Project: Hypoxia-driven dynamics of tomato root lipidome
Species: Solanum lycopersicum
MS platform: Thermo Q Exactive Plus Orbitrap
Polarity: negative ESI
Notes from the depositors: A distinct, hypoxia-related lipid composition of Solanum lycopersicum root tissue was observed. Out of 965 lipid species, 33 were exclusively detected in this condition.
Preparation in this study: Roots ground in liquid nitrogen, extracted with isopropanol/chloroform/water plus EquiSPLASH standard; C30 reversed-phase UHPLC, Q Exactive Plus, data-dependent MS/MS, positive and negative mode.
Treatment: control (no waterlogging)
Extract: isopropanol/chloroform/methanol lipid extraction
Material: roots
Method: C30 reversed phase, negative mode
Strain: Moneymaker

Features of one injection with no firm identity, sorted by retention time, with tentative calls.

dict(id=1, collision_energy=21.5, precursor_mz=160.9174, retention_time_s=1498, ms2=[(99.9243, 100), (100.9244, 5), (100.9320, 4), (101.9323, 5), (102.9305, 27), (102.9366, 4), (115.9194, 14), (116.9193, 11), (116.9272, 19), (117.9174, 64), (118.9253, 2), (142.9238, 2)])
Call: Reads as inorganic or metal-containing ion. The spectrum may be mixed.

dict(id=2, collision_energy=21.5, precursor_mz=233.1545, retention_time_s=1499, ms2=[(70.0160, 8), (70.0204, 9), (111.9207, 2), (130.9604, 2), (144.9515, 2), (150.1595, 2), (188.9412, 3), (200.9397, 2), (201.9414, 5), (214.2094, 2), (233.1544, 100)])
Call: Reads as inorganic or metal-containing ion. A better scan would help confirm this.

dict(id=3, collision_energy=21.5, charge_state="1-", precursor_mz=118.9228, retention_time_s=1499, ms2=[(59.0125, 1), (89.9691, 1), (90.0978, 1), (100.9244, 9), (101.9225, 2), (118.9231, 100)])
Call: Reads as inorganic or metal-containing ion. The spectrum may be mixed.
